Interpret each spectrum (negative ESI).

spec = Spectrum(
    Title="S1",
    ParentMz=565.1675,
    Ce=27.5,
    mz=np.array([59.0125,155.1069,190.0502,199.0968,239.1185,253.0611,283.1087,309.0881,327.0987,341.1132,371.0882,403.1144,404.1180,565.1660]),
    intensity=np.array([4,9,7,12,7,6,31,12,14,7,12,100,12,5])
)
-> Best ion formula, uncertain: C25H29N2O13-. (p = 0.59).
Fragment ions: 565.1660 precursor; 403.1144 C19H19N2O8-; 371.0882 C18H15N2O7-; 341.1132 C18H17N2O5-; 327.0987 C17H15N2O5-; 309.0881 C17H13N2O4-; 283.1087 C16H15N2O3-; 253.0611 C14H9N2O3-; 239.1185 C15H15N2O-; 199.0968 C10H15O4-; 190.0502 C10H8NO3-; 155.1069 C9H15O2-

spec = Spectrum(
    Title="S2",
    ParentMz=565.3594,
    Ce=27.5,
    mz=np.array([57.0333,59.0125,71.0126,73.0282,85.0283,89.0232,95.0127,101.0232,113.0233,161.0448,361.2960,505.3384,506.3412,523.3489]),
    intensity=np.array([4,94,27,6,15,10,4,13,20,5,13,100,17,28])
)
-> Mass differences fit C2H2O to 523.3489, C2H4O2 to 505.3384.

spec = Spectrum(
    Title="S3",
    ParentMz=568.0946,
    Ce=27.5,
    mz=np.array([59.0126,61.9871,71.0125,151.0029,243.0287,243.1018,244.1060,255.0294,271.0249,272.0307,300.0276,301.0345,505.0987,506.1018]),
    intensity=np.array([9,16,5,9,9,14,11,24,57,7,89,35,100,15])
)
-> Formula candidates: C15H28N3O16P2- 0.32.

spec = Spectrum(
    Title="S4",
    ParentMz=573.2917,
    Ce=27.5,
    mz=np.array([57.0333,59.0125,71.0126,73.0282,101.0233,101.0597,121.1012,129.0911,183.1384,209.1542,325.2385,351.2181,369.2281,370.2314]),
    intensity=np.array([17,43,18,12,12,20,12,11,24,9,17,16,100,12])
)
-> Formula candidates: C29H41N4O8- 0.09.

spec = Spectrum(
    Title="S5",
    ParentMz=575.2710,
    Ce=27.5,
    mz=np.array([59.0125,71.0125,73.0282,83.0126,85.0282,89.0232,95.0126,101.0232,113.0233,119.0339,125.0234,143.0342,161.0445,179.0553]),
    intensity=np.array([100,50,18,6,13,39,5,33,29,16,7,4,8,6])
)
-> Formula candidates: C28H39N4O9- 0.09.

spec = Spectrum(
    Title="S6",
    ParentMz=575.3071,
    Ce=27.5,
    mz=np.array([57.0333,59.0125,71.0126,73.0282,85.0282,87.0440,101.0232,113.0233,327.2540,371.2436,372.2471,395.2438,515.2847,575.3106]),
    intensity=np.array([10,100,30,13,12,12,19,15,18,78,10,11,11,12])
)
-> Mass differences fit C2H4O2 to 515.2847, C6H12O6 to 395.2438.

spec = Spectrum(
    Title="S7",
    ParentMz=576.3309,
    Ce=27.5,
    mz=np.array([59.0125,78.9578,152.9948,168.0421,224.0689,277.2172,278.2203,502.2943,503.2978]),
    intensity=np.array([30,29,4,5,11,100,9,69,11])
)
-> Ion C28H51NO9P-, likely [M+CH3COO]- of C26H48NO7P; structure open. (p = 0.85).
Fragment ions: 502.2943 C25H45NO7P-; 277.2172 C18H29O2-; 224.0689 C7H15NO5P-; 168.0421 C4H11NO4P-; 152.9948 C3H6O5P-

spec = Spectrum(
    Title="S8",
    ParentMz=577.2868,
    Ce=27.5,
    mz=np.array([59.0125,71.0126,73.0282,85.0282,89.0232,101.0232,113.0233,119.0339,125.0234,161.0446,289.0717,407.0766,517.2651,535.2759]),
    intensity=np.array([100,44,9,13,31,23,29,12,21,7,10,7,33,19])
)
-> Mass differences fit C2H2O to 535.2759, C2H4O2 to 517.2651. Formula candidates: C28H41N4O9- 0.10.

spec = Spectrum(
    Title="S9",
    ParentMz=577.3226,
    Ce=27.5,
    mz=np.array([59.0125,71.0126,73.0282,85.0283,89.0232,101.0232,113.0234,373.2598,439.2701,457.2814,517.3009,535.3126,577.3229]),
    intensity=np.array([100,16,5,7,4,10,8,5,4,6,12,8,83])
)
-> Mass differences fit C2H4O2 to 517.3009. Formula candidates: C29H45N4O8- 0.16.

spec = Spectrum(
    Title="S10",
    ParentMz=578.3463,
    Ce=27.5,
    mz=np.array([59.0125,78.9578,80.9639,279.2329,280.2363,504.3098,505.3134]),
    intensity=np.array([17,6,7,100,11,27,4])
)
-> Tentatively the lipid LPC 18:2 (C26H50NO7P, [M+CH3COO]-). (p = 0.50).
Fragment ions: 504.3098 C25H47NO7P-; 279.2329 C18H31O2-

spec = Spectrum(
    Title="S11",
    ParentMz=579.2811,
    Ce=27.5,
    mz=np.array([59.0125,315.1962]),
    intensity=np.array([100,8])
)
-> The ion is C30H43O11-.

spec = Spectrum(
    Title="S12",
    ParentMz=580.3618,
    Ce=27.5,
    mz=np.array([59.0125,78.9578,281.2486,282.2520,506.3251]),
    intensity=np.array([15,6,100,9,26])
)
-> Tentatively the lipid LPC 18:1 (C26H52NO7P, [M+CH3COO]-). (p = 0.58).
Fragment ions: 506.3251 C25H49NO7P-; 281.2486 C18H33O2-

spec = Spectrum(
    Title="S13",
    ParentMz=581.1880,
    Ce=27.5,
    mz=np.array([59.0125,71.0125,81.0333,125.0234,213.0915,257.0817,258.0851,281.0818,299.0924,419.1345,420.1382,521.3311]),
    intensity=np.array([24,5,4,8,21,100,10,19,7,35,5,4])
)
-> Ion C27H33O14-, likely [M-H]- of C27H34O14; structure open. (p = 0.82).
Fragment ions: 419.1345 C21H23O9-; 299.0924 C17H15O5-; 281.0818 C17H13O4-; 257.0817 C15H13O4-; 213.0915 C14H13O2-; 125.0234 C6H5O3-

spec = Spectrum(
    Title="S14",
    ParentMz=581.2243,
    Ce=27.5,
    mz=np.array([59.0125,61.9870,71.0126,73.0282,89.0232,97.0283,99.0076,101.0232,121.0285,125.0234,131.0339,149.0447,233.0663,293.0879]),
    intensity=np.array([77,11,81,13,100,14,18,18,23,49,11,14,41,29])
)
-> The ion is C28H37O13-.

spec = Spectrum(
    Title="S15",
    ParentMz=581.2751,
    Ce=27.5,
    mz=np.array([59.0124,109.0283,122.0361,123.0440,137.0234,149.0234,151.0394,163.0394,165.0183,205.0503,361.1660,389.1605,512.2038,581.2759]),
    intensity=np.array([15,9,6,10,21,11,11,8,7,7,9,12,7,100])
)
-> Low-mass fragments fit 122.0361 C5H4N3O-.

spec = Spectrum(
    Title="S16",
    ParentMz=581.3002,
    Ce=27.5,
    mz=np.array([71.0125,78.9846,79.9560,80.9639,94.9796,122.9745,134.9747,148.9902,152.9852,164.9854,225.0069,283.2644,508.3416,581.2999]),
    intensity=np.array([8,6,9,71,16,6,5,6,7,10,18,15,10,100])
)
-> Best ion formula, uncertain: C27H49O11S-. This spectrum alone may not be enough to confirm it.

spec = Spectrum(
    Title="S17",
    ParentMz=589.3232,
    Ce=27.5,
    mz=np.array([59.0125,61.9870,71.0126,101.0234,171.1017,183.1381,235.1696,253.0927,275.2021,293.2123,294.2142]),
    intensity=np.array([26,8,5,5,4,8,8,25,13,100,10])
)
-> Tentatively the lipid MGMG 19:3;O (C28H48O10, [M+HCOO]-). (p = 0.53).
Fragment ions: 293.2123 C18H29O3-; 275.2021 C18H27O2-; 253.0927 C9H17O8-; 235.1696 C15H23O2-; 183.1381 C11H19O2-; 171.1017 C9H15O3-; 101.0234 C4H5O3-

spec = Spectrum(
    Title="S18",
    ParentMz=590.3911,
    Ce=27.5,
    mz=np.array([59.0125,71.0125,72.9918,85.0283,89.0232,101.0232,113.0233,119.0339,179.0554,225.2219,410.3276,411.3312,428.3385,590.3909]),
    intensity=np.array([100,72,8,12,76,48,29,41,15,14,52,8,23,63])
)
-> Mass differences fit C6H10O5 to 428.3385, C6H12O6 to 410.3276.

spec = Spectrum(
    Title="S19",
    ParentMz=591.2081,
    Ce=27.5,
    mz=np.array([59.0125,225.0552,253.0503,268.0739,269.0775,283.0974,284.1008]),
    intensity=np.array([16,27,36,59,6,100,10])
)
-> Best ion formula, uncertain: C29H35O13-. (p = 0.86).
Fragment ions: 283.0974 C17H15O4-; 268.0739 C16H12O4-•; 253.0503 C15H9O4-; 225.0552 C14H9O3-

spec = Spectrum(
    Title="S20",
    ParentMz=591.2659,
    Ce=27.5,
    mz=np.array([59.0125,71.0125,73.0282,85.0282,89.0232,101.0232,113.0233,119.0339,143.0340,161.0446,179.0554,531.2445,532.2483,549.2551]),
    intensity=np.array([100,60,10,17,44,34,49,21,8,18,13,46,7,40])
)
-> Mass differences fit C2H2O to 549.2551, C2H4O2 to 531.2445.

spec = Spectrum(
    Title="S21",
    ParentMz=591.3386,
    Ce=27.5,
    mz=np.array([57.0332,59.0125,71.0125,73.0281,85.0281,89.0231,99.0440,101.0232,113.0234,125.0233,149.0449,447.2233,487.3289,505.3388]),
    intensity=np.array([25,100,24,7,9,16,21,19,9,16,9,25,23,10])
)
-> Mass differences fit C3H2O3 to 505.3388. Formula candidates: C30H47N4O8- 0.12.

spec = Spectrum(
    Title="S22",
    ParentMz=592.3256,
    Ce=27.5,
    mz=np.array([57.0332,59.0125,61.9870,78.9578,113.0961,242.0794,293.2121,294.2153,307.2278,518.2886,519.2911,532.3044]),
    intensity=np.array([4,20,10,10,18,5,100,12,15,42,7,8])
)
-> Tentatively the lipid LPC 18:3;O (C26H48NO8P, [M+CH3COO]-). (p = 0.72).
Fragment ions: 532.3044 C26H47NO8P-; 518.2886 C25H45NO8P-; 307.2278 C19H31O3-; 293.2121 C18H29O3-; 242.0794 C7H17NO6P-

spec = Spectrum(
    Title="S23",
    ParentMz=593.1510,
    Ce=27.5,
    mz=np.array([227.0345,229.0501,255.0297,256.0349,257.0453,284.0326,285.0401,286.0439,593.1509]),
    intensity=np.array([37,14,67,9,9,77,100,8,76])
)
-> [M-H]- of C27H30O15; a weak lead is kaempferol-3-O-rutinoside, CC1OC(OCC2OC(Oc3c(-c4ccc(O)cc4)oc4cc(O)cc(O)c4c3=O)C(O)C(O)C2O)C(O)C(O)C1O or something close to it. (p = 0.67).
Ranked candidates for C27H30O15 [M-H]-: 0.67 kaempferol-3-O-rutinoside, CC1OC(OCC2OC(Oc3c(-c4ccc(O)cc4)oc4cc(O)cc(O)c4c3=O)C(O)C(O)C2O)C(O)C(O)C1O; 0.03 Kaempferol-3-O-glucoside-3''-rhamnoside, CC1OC(OC2C(O)C(CO)OC(Oc3c(-c4ccc(O)cc4)oc4cc(O)cc(O)c4c3=O)C2O)C(O)C(O)C1O; 0.03 Kaempferol-7-O-neohesperidoside, CC1OC(OC2C(Oc3c(-c4ccc(O)cc4)oc4cc(O)cc(O)c4c3=O)OC(CO)C(O)C2O)C(O)C(O)C1O; 0.27 not listed
Fragment ions: 593.1509 precursor; 285.0401 C15H9O6-; 284.0326 C15H8O6-•; 257.0453 C14H9O5-; 229.0501 C13H9O4-; 227.0345 C13H7O4-

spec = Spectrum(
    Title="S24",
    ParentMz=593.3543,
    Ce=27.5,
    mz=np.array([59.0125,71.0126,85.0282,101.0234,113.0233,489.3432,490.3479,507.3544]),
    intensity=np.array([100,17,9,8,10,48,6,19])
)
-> Mass differences fit C3H2O3 to 507.3544. Formula candidates: C30H49N4O8- 0.12.

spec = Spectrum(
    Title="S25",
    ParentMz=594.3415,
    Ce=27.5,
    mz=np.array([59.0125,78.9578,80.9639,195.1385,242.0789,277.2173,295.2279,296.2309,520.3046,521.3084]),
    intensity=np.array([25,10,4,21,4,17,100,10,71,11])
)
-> Tentatively the lipid LPC 18:2;O (C26H50NO8P, [M+CH3COO]-). (p = 0.86).
Fragment ions: 520.3046 C25H47NO8P-; 295.2279 C18H31O3-; 277.2173 C18H29O2-; 242.0789 C7H17NO6P-; 195.1385 C12H19O2-

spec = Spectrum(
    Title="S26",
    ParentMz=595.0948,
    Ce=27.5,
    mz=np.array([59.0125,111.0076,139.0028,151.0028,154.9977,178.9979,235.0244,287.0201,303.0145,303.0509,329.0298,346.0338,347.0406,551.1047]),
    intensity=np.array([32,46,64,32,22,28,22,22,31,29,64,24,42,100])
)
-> Mass differences fit CO2 to 551.1047.

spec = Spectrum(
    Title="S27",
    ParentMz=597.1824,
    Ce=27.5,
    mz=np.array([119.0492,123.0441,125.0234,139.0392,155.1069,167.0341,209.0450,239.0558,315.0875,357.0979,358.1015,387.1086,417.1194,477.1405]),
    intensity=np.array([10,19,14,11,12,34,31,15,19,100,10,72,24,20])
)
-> [M-H]- of C27H34O15; best candidate, uncertain: Phloretin + C-Hex, C-Hex, O=C(CCc1ccc(O)cc1)c1c(O)c(C2OC(CO)C(O)C(O)C2O)c(O)c(C2OC(CO)C(O)C(O)C2O)c1O. (p = 0.53).
Ranked candidates for C27H34O15 [M-H]-: 0.53 Phloretin + C-Hex, C-Hex, O=C(CCc1ccc(O)cc1)c1c(O)c(C2OC(CO)C(O)C(O)C2O)c(O)c(C2OC(CO)C(O)C(O)C2O)c1O; 0.47 not listed
Fragment ions: 477.1405 C23H25O11-; 417.1194 C21H21O9-; 387.1086 C20H19O8-; 357.0979 C19H17O7-; 315.0875 C17H15O6-; 239.0558 C11H11O6-; 209.0450 C10H9O5-; 167.0341 C8H7O4-; 155.1069 C9H15O2-; 139.0392 C7H7O3-; 125.0234 C6H5O3-; 123.0441 C7H7O2-; 119.0492 C8H7O-

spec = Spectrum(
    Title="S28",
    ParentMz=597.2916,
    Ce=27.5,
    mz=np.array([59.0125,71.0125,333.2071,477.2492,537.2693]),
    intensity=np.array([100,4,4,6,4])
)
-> The ion is C30H45O12-.

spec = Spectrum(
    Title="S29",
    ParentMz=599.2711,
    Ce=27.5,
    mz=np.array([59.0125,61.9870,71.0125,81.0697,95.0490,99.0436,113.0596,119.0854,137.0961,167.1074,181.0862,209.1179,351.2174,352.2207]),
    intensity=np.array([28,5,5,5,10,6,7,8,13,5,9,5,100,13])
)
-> Best ion formula, uncertain: C29H43O13-. (p = 0.65).
Fragment ions: 351.2174 C20H31O5-; 209.1179 C12H17O3-; 181.0862 C10H13O3-; 167.1074 C10H15O2-

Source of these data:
Species named by the depositors: Dioscorea bulbifera
MS platform: Q Exactive
Project: Reference metabolome of Dioscorea bulbifera, several tissues, redundant spectra removed
